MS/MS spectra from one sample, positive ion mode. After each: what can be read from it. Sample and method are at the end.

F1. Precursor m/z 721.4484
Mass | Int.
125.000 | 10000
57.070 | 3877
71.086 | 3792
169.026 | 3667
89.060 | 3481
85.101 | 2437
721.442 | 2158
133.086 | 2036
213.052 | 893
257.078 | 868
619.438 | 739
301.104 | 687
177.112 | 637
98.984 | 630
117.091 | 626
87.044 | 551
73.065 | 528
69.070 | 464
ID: Fragments with one fitting formula: 133.086 C6H13O3+, 117.091 C6H13O2+, 89.060 C4H9O2+, 87.044 C4H7O2+, 85.101 C6H13+, 73.065 C4H9O+, 71.086 C5H11+, 57.070 C4H9+. Possible markers: 133.086 (polyethylene glycol unit), 89.060 (polyethylene glycol unit). Candidate ion formulas, none certain: C33H70O14P+ 0.31. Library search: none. tR 391 s.

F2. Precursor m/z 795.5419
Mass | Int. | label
795.542 | 10000 | C39H80NaO14+ precursor
89.060 | 978 | C4H9O2+
133.086 | 667 | C6H13O3+
57.070 | 540 | C4H9+
87.044 | 295 | C4H7O2+
125.000 | 263 | 
277.216 | 234 | C18H29O2+
233.190 | 232 | C16H25O+
177.112 | 224 | C8H17O4+
71.086 | 158 | C5H11+
227.127 | 128 | C12H19O4+
121.065 | 122 | C8H9O+
131.070 | 117 | C6H11O3+
147.080 | 111 | C10H11O+
169.026 | 106 | 
59.049 | 97 | C3H7O+
125.096 | 95 | C8H13O+
165.091 | 90 | C10H13O2+
ID: Best ion formula, uncertain: C39H80NaO14+. Another ion of the same compound would help confirm this. Confidence 0.61. tR 398 s.

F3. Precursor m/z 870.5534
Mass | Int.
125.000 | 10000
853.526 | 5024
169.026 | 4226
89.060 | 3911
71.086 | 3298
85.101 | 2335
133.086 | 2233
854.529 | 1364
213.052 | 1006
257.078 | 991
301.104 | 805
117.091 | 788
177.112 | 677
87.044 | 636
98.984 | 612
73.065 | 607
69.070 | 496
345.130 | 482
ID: Neutral losses: NH3 to 853.526. Fragments with one fitting formula: 133.086 C6H13O3+, 117.091 C6H13O2+, 89.060 C4H9O2+, 87.044 C4H7O2+, 85.101 C6H13+, 73.065 C4H9O+, 71.086 C5H11+. Possible markers: 133.086 (polyethylene glycol unit), 89.060 (polyethylene glycol unit). No confident formula. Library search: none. tR 394 s.

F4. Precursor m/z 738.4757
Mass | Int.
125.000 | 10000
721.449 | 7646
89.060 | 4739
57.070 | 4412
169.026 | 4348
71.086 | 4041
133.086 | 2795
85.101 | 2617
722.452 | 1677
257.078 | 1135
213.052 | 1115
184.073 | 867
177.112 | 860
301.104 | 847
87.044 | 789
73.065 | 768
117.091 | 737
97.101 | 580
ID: Neutral losses: NH3 to 721.449. Fragments with one fitting formula: 133.086 C6H13O3+, 117.091 C6H13O2+, 97.101 C7H13+, 89.060 C4H9O2+, 87.044 C4H7O2+, 85.101 C6H13+, 73.065 C4H9O+, 71.086 C5H11+, 57.070 C4H9+. Possible markers: 133.086 (polyethylene glycol unit), 89.060 (polyethylene glycol unit). Candidate ion formulas, none certain: C38H69NNaO11+ 0.34. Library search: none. tR 390 s.

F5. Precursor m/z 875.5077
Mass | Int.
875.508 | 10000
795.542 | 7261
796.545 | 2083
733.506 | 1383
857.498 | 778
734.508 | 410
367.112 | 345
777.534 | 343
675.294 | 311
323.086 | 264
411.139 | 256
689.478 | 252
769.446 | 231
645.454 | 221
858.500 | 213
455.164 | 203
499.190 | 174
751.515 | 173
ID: Neutral losses: H2O to 857.498, HPO3 to 795.542. No confident formula. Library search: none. tR 395 s.

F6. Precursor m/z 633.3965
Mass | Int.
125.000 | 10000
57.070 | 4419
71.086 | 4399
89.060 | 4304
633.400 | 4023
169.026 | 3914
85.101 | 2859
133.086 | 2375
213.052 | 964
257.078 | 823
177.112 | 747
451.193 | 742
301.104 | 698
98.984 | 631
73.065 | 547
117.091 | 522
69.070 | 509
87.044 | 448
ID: Fragments with one fitting formula: 133.086 C6H13O3+, 117.091 C6H13O2+, 89.060 C4H9O2+, 85.101 C6H13+, 73.065 C4H9O+, 71.086 C5H11+, 69.070 C5H9+, 57.070 C4H9+. Possible markers: 133.086 (polyethylene glycol unit), 89.060 (polyethylene glycol unit). Candidate ion formulas, none certain: C34H58NaO9+ 0.30. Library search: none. tR 395 s.

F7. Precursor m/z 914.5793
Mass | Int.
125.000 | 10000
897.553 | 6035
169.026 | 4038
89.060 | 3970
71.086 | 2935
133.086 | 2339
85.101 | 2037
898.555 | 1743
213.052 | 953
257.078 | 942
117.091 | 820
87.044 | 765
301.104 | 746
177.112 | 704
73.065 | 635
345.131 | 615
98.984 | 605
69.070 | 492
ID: Neutral losses: NH3 to 897.553. Fragments with one fitting formula: 133.086 C6H13O3+, 117.091 C6H13O2+, 89.060 C4H9O2+, 87.044 C4H7O2+, 85.101 C6H13+, 73.065 C4H9O+, 71.086 C5H11+. Possible markers: 133.086 (polyethylene glycol unit), 89.060 (polyethylene glycol unit). No confident formula. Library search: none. tR 396 s.

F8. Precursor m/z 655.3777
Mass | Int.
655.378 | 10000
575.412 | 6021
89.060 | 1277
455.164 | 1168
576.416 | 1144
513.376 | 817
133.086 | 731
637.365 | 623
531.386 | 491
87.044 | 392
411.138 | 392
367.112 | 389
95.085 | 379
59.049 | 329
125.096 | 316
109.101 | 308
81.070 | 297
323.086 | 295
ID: Neutral losses: HPO3 to 575.412. Fragments with one fitting formula: 133.086 C6H13O3+, 125.096 C8H13O+, 109.101 C8H13+, 95.085 C7H11+, 89.060 C4H9O2+, 87.044 C4H7O2+, 59.049 C3H7O+. Possible markers: 89.060 (polyethylene glycol unit). No confident formula. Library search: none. tR 386 s.

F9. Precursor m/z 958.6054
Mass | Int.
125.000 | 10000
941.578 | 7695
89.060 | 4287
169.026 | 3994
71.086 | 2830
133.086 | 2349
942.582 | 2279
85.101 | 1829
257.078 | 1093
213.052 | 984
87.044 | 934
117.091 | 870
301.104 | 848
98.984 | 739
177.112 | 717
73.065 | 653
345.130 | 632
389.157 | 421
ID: Neutral losses: NH3 to 941.578. Fragments with one fitting formula: 133.086 C6H13O3+, 117.091 C6H13O2+, 89.060 C4H9O2+, 87.044 C4H7O2+, 85.101 C6H13+, 73.065 C4H9O+, 71.086 C5H11+. Possible markers: 133.086 (polyethylene glycol unit), 89.060 (polyethylene glycol unit). No confident formula. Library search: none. tR 403 s.

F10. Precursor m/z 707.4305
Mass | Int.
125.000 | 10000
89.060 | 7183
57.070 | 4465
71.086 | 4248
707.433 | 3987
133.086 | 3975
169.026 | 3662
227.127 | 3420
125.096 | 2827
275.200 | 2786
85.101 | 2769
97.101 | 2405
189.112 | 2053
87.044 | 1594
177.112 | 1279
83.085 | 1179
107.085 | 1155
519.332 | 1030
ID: Fragments with one fitting formula: 133.086 C6H13O3+, 125.096 C8H13O+, 107.085 C8H11+, 97.101 C7H13+, 89.060 C4H9O2+, 87.044 C4H7O2+, 85.101 C6H13+, 83.085 C6H11+, 71.086 C5H11+, 57.070 C4H9+. Possible markers: 133.086 (polyethylene glycol unit), 89.060 (polyethylene glycol unit). No confident formula. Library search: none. tR 385 s.

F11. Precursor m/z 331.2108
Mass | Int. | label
149.060 | 10000 | C9H9O2+
169.049 | 8730 | C8H9O4+
187.060 | 8442 | C8H11O5+
141.054 | 8276 | C7H9O3+
201.076 | 5347 | C9H13O5+
71.086 | 2839 | C5H11+
95.049 | 2727 | C6H7O+
57.070 | 2529 | C4H9+
155.070 | 2386 | C8H11O3+
331.213 | 2085 | C17H31O6+ precursor
127.075 | 1301 | C7H11O2+
95.085 | 1198 | C7H11+
313.274 | 1078 | 
81.070 | 977 | C6H9+
85.101 | 945 | C6H13+
109.101 | 937 | C8H13+
105.033 | 765 | C7H5O+
83.085 | 754 | C6H11+
ID: Best ion formula, uncertain: C17H31O6+. Confidence 0.61. tR 382 s.

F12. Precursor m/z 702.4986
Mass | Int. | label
87.044 | 10000 | C4H7O2+
59.049 | 6499 | C3H7O+
117.091 | 2242 | C6H13O2+
175.133 | 1100 | C9H19O3+
57.034 | 945 | C3H5O+
115.075 | 818 | C6H11O2+
99.080 | 446 | C6H11O+
203.128 | 435 | C10H19O4+
101.096 | 403 | C6H13O+
233.174 | 396 | 
157.122 | 285 | 
89.060 | 259 | 
88.047 | 255 | 
133.086 | 203 | 
ID: Best ion formula, uncertain: C34H72NO13+. The call may need more than this one scan. Confidence 0.65. tR 393 s.

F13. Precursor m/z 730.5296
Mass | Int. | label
59.049 | 10000 | C3H7O+
115.075 | 9331 | C6H11O2+
117.091 | 3960 | C6H13O2+
57.034 | 2424 | C3H5O+
97.065 | 1979 | C6H9O+
175.133 | 1815 | C9H19O3+
87.044 | 1216 | C4H7O2+
99.080 | 914 | C6H11O+
101.096 | 614 | C6H13O+
233.174 | 595 | C12H25O4+
69.070 | 551 | C5H9+
173.117 | 548 | C9H17O3+
650.452 | 526 | 
157.122 | 501 | C9H17O2+
89.060 | 352 | 
133.086 | 334 | 
75.044 | 305 | 
116.079 | 284 | 
ID: C36H76NO13+; most likely C36H72O13 as [M+NH4]+. No structure assigned. Confidence 0.78. tR 381 s.

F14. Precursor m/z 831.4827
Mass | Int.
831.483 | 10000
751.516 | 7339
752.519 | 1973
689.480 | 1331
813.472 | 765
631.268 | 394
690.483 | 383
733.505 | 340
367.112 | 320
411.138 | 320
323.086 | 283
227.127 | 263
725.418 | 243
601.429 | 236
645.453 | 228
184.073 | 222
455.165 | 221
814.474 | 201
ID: Neutral losses: H2O to 813.472, HPO3 to 751.516. No confident formula. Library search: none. tR 394 s.

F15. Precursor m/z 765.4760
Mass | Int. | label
125.000 | 10000 | 
169.026 | 3672 | 
57.070 | 3511 | C4H9+
89.060 | 3464 | C4H9O2+
71.086 | 3428 | C5H11+
85.101 | 2301 | C6H13+
133.086 | 1953 | C6H13O3+
663.464 | 991 | 
257.078 | 862 | 
213.052 | 825 | 
301.104 | 790 | C21H17S+
98.984 | 687 | 
117.091 | 645 | C6H13O2+
177.112 | 620 | C8H17O4+
73.065 | 603 | C4H9O+
87.044 | 592 | C4H7O2+
345.130 | 528 | C23H21OS+
69.070 | 454 | C5H9+
ID: Best ion formula, uncertain: C34H73N2O14S+. Another ion of the same compound would help confirm this. Confidence 0.56. tR 393 s.

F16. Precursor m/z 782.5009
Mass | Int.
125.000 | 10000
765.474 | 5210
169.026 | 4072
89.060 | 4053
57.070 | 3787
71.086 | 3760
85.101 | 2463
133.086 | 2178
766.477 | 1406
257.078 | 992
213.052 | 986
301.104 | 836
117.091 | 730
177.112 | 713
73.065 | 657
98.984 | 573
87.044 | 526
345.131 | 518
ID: Neutral losses: NH3 to 765.474. Fragments with one fitting formula: 133.086 C6H13O3+, 117.091 C6H13O2+, 89.060 C4H9O2+, 87.044 C4H7O2+, 85.101 C6H13+, 73.065 C4H9O+, 71.086 C5H11+, 57.070 C4H9+. Possible markers: 133.086 (polyethylene glycol unit), 89.060 (polyethylene glycol unit). No confident formula. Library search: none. tR 393 s.

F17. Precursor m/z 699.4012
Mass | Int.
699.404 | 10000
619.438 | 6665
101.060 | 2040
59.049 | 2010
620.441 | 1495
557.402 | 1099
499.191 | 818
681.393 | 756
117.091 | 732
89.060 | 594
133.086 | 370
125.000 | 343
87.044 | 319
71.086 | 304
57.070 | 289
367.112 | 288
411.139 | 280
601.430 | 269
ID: Fragments with one fitting formula: 133.086 C6H13O3+, 117.091 C6H13O2+, 101.060 C5H9O2+, 89.060 C4H9O2+, 59.049 C3H7O+. No confident formula. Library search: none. tR 398 s.

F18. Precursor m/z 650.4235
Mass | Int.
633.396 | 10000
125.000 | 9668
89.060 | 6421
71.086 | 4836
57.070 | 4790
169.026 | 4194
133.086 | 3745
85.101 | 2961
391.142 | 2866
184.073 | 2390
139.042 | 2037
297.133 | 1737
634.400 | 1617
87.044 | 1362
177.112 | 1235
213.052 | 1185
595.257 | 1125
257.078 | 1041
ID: Neutral losses: NH3 to 633.396. Fragments with one fitting formula: 133.086 C6H13O3+, 89.060 C4H9O2+, 87.044 C4H7O2+, 85.101 C6H13+, 71.086 C5H11+, 57.070 C4H9+. Possible markers: 133.086 (polyethylene glycol unit), 89.060 (polyethylene glycol unit). No confident formula. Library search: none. tR 388 s.

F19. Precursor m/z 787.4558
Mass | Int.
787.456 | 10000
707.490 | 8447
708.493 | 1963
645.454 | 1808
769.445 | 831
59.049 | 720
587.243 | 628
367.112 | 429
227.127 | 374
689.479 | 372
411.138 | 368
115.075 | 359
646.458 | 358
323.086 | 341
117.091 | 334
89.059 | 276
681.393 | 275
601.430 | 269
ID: Neutral losses: HPO3 to 707.490. Fragments with one fitting formula: 59.049 C3H7O+. No confident formula. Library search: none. tR 394 s.

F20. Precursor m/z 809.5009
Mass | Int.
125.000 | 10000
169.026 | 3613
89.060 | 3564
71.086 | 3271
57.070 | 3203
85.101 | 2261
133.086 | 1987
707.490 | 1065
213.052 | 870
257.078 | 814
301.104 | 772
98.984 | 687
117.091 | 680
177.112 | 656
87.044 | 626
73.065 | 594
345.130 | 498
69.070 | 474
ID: Fragments with one fitting formula: 133.086 C6H13O3+, 117.091 C6H13O2+, 89.060 C4H9O2+, 87.044 C4H7O2+, 85.101 C6H13+, 73.065 C4H9O+, 71.086 C5H11+, 57.070 C4H9+. Possible markers: 133.086 (polyethylene glycol unit), 89.060 (polyethylene glycol unit). No confident formula. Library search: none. tR 394 s.

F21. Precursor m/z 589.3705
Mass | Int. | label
125.000 | 10000 | C2H6O4P+
589.369 | 5854 | C27H58O11P+ precursor
71.086 | 4980 | C5H11+
89.060 | 4919 | C4H9O2+
57.070 | 4673 | C4H9+
169.026 | 4075 | C4H10O5P+
85.101 | 3286 | C6H13+
133.086 | 2883 | C6H13O3+
407.167 | 1204 | C14H32O11P+
213.052 | 1104 | C6H14O6P+
257.078 | 987 | C8H18O7P+
177.112 | 825 | C8H17O4+
227.127 | 687 | C12H19O4+
301.104 | 682 | C10H22O8P+
109.101 | 632 | C8H13+
98.984 | 609 | H4O4P+
69.070 | 580 | C5H9+
117.091 | 566 | C6H13O2+
ID: C27H58O11P+; most likely C27H57O11P as [M+H]+. No structure assigned. Class: Organic phosphoric acids and derivatives. Confidence 0.78. tR 393 s.
Structure candidates for C27H57O11P [M+H]+, most likely first: CCCCCCCCCCCCCOCCOCCOCCOCCOCCOCCOCCOP(=O)(O)O (in silico): 0.06; CC(C)CCCCCCCCCCOCCOCCOCCOCCOCCOCCOCCOP(=O)(O)O (in silico): 0.04; not listed: 0.90

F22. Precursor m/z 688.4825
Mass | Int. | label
59.049 | 10000 | C3H7O+
117.091 | 4595 | C6H13O2+
175.133 | 2025 | C9H19O3+
115.075 | 1346 | C6H11O2+
57.034 | 1234 | C3H5O+
89.060 | 932 | C4H9O2+
233.174 | 692 | C12H25O4+
133.086 | 572 | C6H13O3+
99.080 | 533 | C6H11O+
87.044 | 526 | C4H7O2+
71.086 | 385 | 
101.096 | 353 | 
57.070 | 319 | 
81.070 | 288 | 
73.065 | 270 | 
227.127 | 257 | 
125.096 | 236 | 
107.085 | 235 | 
ID: Best ion formula, uncertain: C33H70NO13+. Confidence 0.63. tR 384 s.
Structure candidates for C33H66O13 [M+NH4]+, most likely first: CC(O)COC(C)COC(C)COC(C)COC(C)COC(C)COC(C)COC(C)COC(C)COC(C)COCCC(=O)O: 0.40; not listed: 0.60

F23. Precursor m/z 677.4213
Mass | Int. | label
125.000 | 10000 | C2H6O4P+
71.086 | 4114 | C5H11+
89.060 | 3962 | C4H9O2+
169.026 | 3950 | C4H10O5P+
57.070 | 3792 | C4H9+
677.429 | 3604 | C31H66O13P+ precursor
85.101 | 2744 | C6H13+
133.086 | 2236 | C6H13O3+
257.078 | 1019 | C8H18O7P+
213.052 | 985 | C6H14O6P+
301.104 | 792 | C10H22O8P+
177.112 | 696 | C8H17O4+
98.984 | 620 | H4O4P+
73.065 | 612 | C4H9O+
117.091 | 611 | C6H13O2+
495.220 | 566 | C18H40O13P+
69.070 | 498 | C5H9+
87.044 | 485 | C4H7O2+
ID: Tentatively CCCCCCCCCCCCCOCCOCCOCCOCCOCCOCCOCCOCCOCCOP(=O)(O)O or a related isomer (C31H65O13P, [M+H]+). Confidence 0.65. tR 397 s.
Structure candidates for C31H65O13P [M+H]+, most likely first: CCCCCCCCCCCCCOCCOCCOCCOCCOCCOCCOCCOCCOCCOP(=O)(O)O: 0.65; not listed: 0.35

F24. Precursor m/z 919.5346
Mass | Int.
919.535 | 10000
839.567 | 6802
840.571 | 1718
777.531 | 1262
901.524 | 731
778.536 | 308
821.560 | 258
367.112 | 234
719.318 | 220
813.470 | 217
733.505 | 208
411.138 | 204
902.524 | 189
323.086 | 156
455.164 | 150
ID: Neutral losses: H2O to 901.524, HPO3 to 839.567. No confident formula. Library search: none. tR 400 s.

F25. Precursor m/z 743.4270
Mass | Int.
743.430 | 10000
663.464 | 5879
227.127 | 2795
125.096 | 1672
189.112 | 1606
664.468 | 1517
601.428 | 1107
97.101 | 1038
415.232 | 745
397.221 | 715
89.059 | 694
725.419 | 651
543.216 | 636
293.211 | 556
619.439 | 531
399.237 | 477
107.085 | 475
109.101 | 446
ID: Fragments with one fitting formula: 125.096 C8H13O+, 109.101 C8H13+, 107.085 C8H11+, 97.101 C7H13+. No confident formula. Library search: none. tR 388 s.

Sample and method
Source given for the study: built environment
Acquired on: Q Exactive
Method: C18 positive ESI Q Exactive Plus
Setting: office building
Surface location: floor_addIfOfficeOrLab
Material: linoleum surface swab
Extract: 50% ethanol
Data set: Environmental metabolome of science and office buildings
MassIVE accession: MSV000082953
